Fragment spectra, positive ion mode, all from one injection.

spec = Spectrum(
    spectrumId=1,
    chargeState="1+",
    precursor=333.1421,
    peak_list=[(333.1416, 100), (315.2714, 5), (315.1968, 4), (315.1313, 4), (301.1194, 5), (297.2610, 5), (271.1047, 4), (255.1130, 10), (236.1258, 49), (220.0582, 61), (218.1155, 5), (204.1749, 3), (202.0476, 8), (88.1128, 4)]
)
Tentative composition C15H20F3N2O3+. This spectrum alone may not be enough to confirm it. It comes off at 5.0 min.
Candidates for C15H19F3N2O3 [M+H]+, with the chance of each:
  Flecainide meta-O-dealkylated, O=C(NCC1CCCCN1)c1cc(O)ccc1OCC(F)(F)F 37%
  something else 63%
Fragment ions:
  333.1416: precursor
  315.1313: C15H18F3N2O2+ (H2O lost)
  271.1047: C13H14F3N2O+ (C2H6O2 lost)
  218.1155: C11H15F3N+ (C4H5NO3 lost)
  88.1128: C5H14N+

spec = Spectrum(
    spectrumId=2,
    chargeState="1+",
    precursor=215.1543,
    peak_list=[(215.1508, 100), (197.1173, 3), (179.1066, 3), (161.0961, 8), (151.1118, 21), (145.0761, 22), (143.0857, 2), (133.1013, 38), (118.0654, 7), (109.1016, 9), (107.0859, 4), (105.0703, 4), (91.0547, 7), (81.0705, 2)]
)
Small ions: 145.0761 C9H9N2+, 133.1013 C10H13+, 118.0654 C8H8N+, 109.1016 C8H13+, 107.0859 C8H11+, 105.0703 C8H9+, 91.0547 C7H7+, 81.0705 C6H9+. It comes off at 5.0 min.

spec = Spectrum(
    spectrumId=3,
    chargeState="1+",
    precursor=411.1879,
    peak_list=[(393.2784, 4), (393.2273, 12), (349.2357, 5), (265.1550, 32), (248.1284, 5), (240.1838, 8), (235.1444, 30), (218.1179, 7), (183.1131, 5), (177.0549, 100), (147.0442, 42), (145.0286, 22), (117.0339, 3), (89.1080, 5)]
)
Ranked ion formulas (unconfirmed): C18H27N4O7+ (score 0.14, explains 79%). It comes off at 5.1 min.

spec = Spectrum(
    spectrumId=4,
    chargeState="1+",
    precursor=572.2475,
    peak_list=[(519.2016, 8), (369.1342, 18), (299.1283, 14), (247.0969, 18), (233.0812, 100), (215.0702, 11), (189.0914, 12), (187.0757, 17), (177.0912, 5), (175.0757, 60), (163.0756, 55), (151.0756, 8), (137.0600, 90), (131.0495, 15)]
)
Ranked ion formulas (unconfirmed): C30H38NO10+ (score 0.10, explains 100%). It comes off at 5.2 min.

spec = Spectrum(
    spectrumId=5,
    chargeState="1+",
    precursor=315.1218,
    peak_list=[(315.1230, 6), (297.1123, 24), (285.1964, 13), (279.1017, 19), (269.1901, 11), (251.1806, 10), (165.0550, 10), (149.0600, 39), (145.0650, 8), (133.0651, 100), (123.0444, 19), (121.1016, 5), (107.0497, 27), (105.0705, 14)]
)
Tentatively 6-Hydroxyenterolactone, O=C1OCC(Cc2cccc(O)c2)C1Cc1cc(O)ccc1O or a related isomer (C18H18O5, [M+H]+). Likely class: Furanoid lignans. It comes off at 5.2 min.
Candidates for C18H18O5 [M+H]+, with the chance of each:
  5-Hydroxyenterolactone, O=C1OCC(Cc2cccc(O)c2)C1Cc1cc(O)cc(O)c1 26%
  4'-Hydroxyenterolactone, O=C1OCC(Cc2ccc(O)c(O)c2)C1Cc1cccc(O)c1 10%
  4-Hydroxyenterolactone, O=C1OCC(Cc2cccc(O)c2)C1Cc1ccc(O)c(O)c1 8%
  6'-Hydroxyenterolactone, O=C1OCC(Cc2cc(O)ccc2O)C1Cc1cccc(O)c1 4%
  6-Hydroxyenterolactone, O=C1OCC(Cc2cccc(O)c2)C1Cc1cc(O)ccc1O 4%
  something else 48%
Fragment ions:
  315.1230: precursor
  297.1123: C18H17O4+ (H2O lost)
  279.1017: C18H15O3+ (2 H2O lost)
  165.0550: C9H9O3+ (C9H10O2 lost)
  149.0600: C9H9O2+ (C9H10O3 lost)
  145.0650: C10H9O+ (C8H10O4 lost)
  133.0651: C9H9O+ (C9H10O4 lost)
  123.0444: C7H7O2+ (C11H12O3 lost)
  121.1016: C9H13+ (C9H6O5 lost)
  107.0497: C7H7O+
  105.0705: C8H9+

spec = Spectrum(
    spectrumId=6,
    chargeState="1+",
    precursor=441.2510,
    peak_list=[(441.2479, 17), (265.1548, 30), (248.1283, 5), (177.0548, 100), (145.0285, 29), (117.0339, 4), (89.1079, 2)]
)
Ranked ion formulas (unconfirmed): C24H33N4O4+ (score 0.14, explains 100%). It comes off at 5.2 min.

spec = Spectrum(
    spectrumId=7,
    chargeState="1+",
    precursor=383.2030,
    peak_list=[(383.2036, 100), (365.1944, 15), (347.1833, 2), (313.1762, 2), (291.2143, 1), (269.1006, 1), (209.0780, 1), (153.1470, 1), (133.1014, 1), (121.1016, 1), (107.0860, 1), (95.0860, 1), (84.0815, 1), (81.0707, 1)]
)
C18H32NaO7+; most likely C18H32O7 as [M+Na]+. No structure assigned. It comes off at 5.3 min.
Fragment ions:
  383.2036: precursor
  365.1944: C18H30NaO6+ (H2O lost)
  269.1006: C11H18NaO6+ (C7H14O lost)
  209.0780: C9H14NaO4+ (C9H18O3 lost)
  133.1014: C10H13+
  121.1016: C9H13+
  107.0860: C8H11+
  95.0860: C7H11+
  81.0707: C6H9+

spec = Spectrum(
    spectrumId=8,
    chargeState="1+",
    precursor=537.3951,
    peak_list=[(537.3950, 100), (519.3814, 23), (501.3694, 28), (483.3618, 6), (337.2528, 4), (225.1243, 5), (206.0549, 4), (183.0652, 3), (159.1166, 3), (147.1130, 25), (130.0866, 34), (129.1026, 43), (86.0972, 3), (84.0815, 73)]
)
Small ions: 147.1130 C6H15N2O2+, 130.0866 C6H12NO2+, 129.1026 C6H13N2O+, 84.0815 C5H10N+. It comes off at 5.3 min.

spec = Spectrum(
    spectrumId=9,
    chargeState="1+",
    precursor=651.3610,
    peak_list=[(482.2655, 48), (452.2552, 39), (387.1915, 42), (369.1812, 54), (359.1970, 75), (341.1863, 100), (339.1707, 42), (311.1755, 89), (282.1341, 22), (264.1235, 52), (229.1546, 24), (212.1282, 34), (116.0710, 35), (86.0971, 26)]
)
Tentative composition C32H51N4O10+. It comes off at 5.4 min.
Fragment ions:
  452.2552: C28H36O5+•
  387.1915: C21H27N2O5+
  369.1812: C21H25N2O4+
  359.1970: C20H27N2O4+
  341.1863: C20H25N2O3+
  339.1707: C20H23N2O3+
  311.1755: C19H23N2O2+
  282.1341: C14H20NO5+
  264.1235: C14H18NO4+
  229.1546: C11H21N2O3+
  212.1282: C11H18NO3+
  116.0710: C5H10NO2+
  86.0971: C5H12N+

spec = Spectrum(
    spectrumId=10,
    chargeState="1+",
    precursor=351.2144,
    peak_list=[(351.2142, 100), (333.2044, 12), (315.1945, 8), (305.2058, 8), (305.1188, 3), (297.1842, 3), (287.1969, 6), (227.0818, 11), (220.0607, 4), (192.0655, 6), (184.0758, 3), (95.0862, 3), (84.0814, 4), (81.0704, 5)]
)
Losses from the precursor: H2O to 333.2044, 2 H2O to 315.1945, 3 H2O to 297.1842. Small ions: 95.0862 C7H11+, 84.0814 C5H10N+, 81.0704 C6H9+. It comes off at 5.4 min.

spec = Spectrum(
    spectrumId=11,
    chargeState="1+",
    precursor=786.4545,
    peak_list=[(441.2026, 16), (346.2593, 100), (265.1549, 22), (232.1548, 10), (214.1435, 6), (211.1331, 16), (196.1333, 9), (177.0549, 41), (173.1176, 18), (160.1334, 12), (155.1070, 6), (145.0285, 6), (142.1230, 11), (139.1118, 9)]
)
Small ions: 155.1070 C9H15O2+, 142.1230 C8H16NO+. It comes off at 5.4 min.

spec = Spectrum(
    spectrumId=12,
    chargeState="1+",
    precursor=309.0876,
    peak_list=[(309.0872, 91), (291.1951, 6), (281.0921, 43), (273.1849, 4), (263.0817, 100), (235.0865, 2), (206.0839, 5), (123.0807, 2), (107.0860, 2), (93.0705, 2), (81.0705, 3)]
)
Likely Flazin, O=C(O)c1cc2c([nH]c3ccccc32)c(-c2ccc(CO)o2)n1 (C17H12N2O4, [M+H]+). It comes off at 5.4 min.
Candidates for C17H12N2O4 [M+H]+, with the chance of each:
  Flazin, O=C(O)c1cc2c([nH]c3ccccc32)c(-c2ccc(CO)o2)n1 75%
  something else 25%
Fragment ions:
  309.0872: precursor
  281.0921: C16H13N2O3+ (CO lost)
  263.0817: C16H11N2O2+ (CH2O2 lost)

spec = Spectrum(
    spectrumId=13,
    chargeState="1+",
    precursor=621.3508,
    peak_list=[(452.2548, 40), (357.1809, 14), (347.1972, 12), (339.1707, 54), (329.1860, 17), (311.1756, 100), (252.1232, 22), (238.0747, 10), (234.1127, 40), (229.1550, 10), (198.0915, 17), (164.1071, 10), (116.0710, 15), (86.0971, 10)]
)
Small ions: 116.0710 C5H10NO2+, 86.0971 C5H12N+. It comes off at 5.5 min.

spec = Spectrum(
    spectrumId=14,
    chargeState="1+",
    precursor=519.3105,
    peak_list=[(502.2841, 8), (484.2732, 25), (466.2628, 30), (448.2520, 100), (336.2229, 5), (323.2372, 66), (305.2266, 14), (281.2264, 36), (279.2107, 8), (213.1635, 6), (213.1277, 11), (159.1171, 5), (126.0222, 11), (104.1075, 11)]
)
[M+NH4]+ of C25H43NO7S; probably CC(CC(=O)NCCS(=O)(=O)O)C1CCC2C3C(O)CC4CC(O)CCC4(C)C3CC(O)C12C or a near isomer. Likely class: Steroids and steroid derivatives. It comes off at 5.5 min.
Candidates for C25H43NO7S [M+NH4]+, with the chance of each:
  CC(CC(=O)NCCS(=O)(=O)O)C1CCC2C3C(O)CC4CC(O)CCC4(C)C3CC(O)C12C 47%
  CC12CCC(O)CC1CC(O)C1C2CC(O)C2(C)C(CCCC(=O)NCCS(=O)(=O)O)CCC12 12%
  something else 41%
Fragment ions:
  502.2841: C25H44NO7S+ (NH3 lost)
  484.2732: C25H42NO6S+ (H2O + NH3 lost)
  466.2628: C25H40NO5S+ (2 H2O + NH3 lost)
  448.2520: C25H38NO4S+ (H9NO3 lost)
  281.2264: C21H29+
  213.1635: C16H21+
  213.1277: C15H17O+
  159.1171: C12H15+
  126.0222: C2H8NO3S+
  104.1075: C5H14NO+

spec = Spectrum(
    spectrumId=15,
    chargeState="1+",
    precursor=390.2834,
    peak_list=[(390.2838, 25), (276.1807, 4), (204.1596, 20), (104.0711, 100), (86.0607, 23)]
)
Small ions: 104.0711 C4H10NO2+, 86.0607 C4H8NO+. Ranked ion formulas (unconfirmed): C20H40NO6+ (score 0.46, explains 95%). It comes off at 5.5 min.

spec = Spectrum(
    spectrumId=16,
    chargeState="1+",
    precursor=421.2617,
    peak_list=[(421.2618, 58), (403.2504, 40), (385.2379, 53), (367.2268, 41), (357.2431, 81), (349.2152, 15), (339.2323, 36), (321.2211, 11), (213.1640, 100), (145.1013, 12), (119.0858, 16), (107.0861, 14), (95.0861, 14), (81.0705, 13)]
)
Losses from the precursor: H2O to 403.2504. Small ions: 145.1013 C11H13+, 119.0858 C9H11+, 107.0861 C8H11+, 95.0861 C7H11+, 81.0705 C6H9+. Ranked ion formulas (unconfirmed): C25H33N4O2+ (score 0.13, explains 100%). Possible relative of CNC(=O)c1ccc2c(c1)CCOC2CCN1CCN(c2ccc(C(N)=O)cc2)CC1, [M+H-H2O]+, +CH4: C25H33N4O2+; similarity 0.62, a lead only. It comes off at 5.5 min.

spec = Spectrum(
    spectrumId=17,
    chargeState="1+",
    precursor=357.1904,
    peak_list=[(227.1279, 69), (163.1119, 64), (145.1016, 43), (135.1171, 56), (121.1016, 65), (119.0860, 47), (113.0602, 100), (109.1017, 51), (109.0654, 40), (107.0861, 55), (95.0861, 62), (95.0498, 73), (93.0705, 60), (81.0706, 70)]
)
C18H29O7+; most likely C18H28O7 as [M+H]+. No structure assigned. This scan alone may not settle the call. It comes off at 5.5 min.
Fragment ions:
  227.1279: C12H19O4+ (C6H10O3 lost)
  163.1119: C11H15O+ (C7H14O6 lost)
  145.1016: C11H13+
  135.1171: C10H15+
  121.1016: C9H13+
  119.0860: C9H11+
  113.0602: C6H9O2+
  109.1017: C8H13+
  109.0654: C7H9O+
  107.0861: C8H11+
  95.0861: C7H11+
  95.0498: C6H7O+
  93.0705: C7H9+
  81.0706: C6H9+

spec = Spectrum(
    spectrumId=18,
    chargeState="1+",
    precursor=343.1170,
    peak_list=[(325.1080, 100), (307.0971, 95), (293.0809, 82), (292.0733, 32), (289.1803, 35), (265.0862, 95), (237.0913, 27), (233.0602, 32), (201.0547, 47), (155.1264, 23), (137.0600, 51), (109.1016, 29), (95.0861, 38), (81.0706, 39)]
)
Tentatively Decarboxylated 8,5'-diferulic acid, COc1cc(C=Cc2cc(C=CC(=O)O)cc(OC)c2O)ccc1O or a related isomer (C19H18O6, [M+H]+). It comes off at 5.6 min.
Candidates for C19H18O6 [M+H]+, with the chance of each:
  Decarboxylated 8,5'-diferulic acid, COc1cc(C=Cc2cc(C=CC(=O)O)cc(OC)c2O)ccc1O 12%
  COc1cc(C=Cc2cc(O)c(OC)cc2C=CC(=O)O)ccc1O 9%
  COc1cc(O)c(C=CC(=O)O)c(C=Cc2ccc(OC)c(O)c2)c1 6%
  something else 73%
Fragment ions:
  325.1080: C19H17O5+ (H2O lost)
  307.0971: C19H15O4+ (2 H2O lost)
  293.0809: C18H13O4+ (CH6O2 lost)
  292.0733: C18H12O4+•
  265.0862: C17H13O3+ (C2H6O3 lost)
  237.0913: C16H13O2+ (C3H6O4 lost)
  233.0602: C16H9O2+ (C3H10O4 lost)
  201.0547: C12H9O3+ (C7H10O3 lost)
  137.0600: C8H9O2+
  109.1016: C8H13+
  95.0861: C7H11+
  81.0706: C6H9+

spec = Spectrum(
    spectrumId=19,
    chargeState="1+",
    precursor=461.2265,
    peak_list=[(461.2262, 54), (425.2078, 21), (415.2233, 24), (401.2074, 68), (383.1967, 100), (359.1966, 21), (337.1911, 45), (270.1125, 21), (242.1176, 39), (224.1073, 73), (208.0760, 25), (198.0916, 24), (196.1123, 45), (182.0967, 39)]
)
Losses from the precursor: C2H4O2 to 401.2074. Ranked ion formulas (unconfirmed): C24H33N2O7+ (score 0.44, explains 100%). It comes off at 5.6 min.

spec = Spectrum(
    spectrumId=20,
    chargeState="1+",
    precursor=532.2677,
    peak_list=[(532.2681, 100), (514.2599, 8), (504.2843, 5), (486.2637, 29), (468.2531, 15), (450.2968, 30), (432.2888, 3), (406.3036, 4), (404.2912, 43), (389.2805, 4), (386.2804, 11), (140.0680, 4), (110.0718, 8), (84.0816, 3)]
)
Losses from the precursor: CH2O2 to 486.2637, CH2O2 + H2O to 468.2531. Small ions: 84.0816 C5H10N+. Ranked ion formulas (unconfirmed): C24H42N3O8S+ (score 0.18, explains 92%). It comes off at 5.6 min.

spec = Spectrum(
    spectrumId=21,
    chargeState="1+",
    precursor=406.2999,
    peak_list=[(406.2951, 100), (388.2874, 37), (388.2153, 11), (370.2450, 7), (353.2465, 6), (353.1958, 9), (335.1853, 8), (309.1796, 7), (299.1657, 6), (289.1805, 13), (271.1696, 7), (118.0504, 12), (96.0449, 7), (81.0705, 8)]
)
Small ions: 118.0504 C4H8NO3+, 96.0449 C5H6NO+, 81.0705 C6H9+. It comes off at 5.6 min.

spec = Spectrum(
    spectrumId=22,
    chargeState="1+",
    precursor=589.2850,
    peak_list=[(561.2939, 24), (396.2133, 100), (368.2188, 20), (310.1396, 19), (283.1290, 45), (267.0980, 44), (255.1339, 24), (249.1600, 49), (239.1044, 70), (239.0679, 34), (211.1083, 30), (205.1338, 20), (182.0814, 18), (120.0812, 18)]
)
Tentative composition C29H41N4O9+. It comes off at 5.7 min.
Fragment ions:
  561.2939: C28H41N4O8+ (CO lost)
  396.2133: C19H30N3O6+ (C10H11NO3 lost)
  368.2188: C18H30N3O5+
  310.1396: C14H20N3O5+
  283.1290: C13H19N2O5+
  267.0980: C12H15N2O5+
  255.1339: C12H19N2O4+
  249.1600: C14H21N2O2+
  239.0679: C10H11N2O5+
  211.1083: C10H15N2O3+
  205.1338: C12H17N2O+
  182.0814: C9H12NO3+
  120.0812: C8H10N+

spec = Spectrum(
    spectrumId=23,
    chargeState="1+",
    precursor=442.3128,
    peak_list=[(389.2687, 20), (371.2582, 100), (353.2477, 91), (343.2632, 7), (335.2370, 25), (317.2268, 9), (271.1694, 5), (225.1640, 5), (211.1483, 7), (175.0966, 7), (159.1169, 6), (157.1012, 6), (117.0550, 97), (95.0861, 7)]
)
Small ions: 159.1169 C12H15+, 157.1012 C12H13+, 117.0550 C5H9O3+, 95.0861 C7H11+. It comes off at 5.7 min.

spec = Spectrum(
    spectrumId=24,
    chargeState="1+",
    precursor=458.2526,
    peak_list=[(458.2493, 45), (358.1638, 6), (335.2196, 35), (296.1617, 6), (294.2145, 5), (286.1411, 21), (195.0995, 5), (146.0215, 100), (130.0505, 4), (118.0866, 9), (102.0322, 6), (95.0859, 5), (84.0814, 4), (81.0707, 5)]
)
Small ions: 118.0866 C5H12NO2+. Ranked ion formulas (unconfirmed): C24H37NNaO6+ (score 0.10, explains 96%). It comes off at 5.8 min.

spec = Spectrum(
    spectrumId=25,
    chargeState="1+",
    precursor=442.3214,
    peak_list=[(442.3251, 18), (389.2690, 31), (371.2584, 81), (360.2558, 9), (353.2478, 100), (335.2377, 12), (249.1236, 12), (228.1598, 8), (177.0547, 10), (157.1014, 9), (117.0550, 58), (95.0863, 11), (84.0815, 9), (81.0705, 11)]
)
Small ions: 157.1014 C12H13+, 117.0550 C5H9O3+, 95.0863 C7H11+, 84.0815 C5H10N+, 81.0705 C6H9+. It comes off at 5.8 min.

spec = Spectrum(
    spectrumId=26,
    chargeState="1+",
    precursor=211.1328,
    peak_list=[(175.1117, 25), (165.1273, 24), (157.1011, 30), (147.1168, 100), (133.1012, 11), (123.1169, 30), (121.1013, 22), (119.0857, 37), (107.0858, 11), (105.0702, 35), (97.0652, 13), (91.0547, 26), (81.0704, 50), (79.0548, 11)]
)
Tentatively the lipid FA 12:2;O2 (C12H20O4, [M+H-H2O]+). It comes off at 5.8 min.
Fragment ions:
  175.1117: C12H15O+ (2 H2O lost)
  165.1273: C11H17O+ (CH2O2 lost)
  157.1011: C12H13+ (3 H2O lost)
  147.1168: C11H15+ (CH2O2 + H2O lost)
  133.1012: C10H13+ (C2H6O3 lost)
  123.1169: C9H15+ (C3H4O3 lost)
  121.1013: C9H13+ (C3H6O3 lost)
  119.0857: C9H11+ (C3H8O3 lost)
  107.0858: C8H11+ (C4H8O3 lost)
  105.0702: C8H9+ (C4H10O3 lost)
  97.0652: C6H9O+ (C6H10O2 lost)
  91.0547: C7H7+ (C5H12O3 lost)
  81.0704: C6H9+ (C6H10O3 lost)
  79.0548: C6H7+ (C6H12O3 lost)

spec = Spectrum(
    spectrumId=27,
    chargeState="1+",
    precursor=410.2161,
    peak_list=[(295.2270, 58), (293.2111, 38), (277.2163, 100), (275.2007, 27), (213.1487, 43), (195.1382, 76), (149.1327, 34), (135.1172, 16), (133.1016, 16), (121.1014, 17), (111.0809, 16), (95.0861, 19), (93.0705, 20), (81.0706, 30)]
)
Small ions: 149.1327 C11H17+, 135.1172 C10H15+, 133.1016 C10H13+, 121.1014 C9H13+, 111.0809 C7H11O+, 95.0861 C7H11+, 93.0705 C7H9+, 81.0706 C6H9+. Ranked ion formulas (unconfirmed): C21H32NO7+ (score 0.28, explains 100%). It comes off at 5.9 min.

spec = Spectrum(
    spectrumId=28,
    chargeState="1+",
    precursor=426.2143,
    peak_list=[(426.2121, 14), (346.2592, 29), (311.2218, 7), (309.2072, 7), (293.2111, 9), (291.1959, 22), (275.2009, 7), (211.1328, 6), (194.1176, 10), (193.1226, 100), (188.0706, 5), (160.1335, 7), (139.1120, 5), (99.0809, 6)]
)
Losses from the precursor: SO3 to 346.2592. Small ions: 160.1335 C8H18NO2+, 139.1120 C9H15O+, 99.0809 C6H11O+. Ranked ion formulas (unconfirmed): C21H32NO8+ (score 0.22, explains 91%). It comes off at 5.9 min.

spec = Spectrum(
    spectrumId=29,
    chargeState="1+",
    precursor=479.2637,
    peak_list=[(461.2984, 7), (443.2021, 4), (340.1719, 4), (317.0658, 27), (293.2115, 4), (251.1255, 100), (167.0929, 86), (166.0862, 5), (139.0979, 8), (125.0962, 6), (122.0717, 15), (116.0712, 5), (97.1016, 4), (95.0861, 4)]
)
Tentative composition C24H40NaO8+. Another ion of the same compound would help confirm this. It comes off at 5.9 min.

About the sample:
Source: Mus musculus
Mass spectrometer: Q Exactive
Study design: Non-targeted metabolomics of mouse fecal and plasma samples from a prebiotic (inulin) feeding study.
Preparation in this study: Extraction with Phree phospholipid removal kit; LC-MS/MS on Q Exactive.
Treatment: inulin prebiotic
Material: feces
Extract: Phree phospholipid removal kit
Data set: Plasma and Fecal Samples
Repository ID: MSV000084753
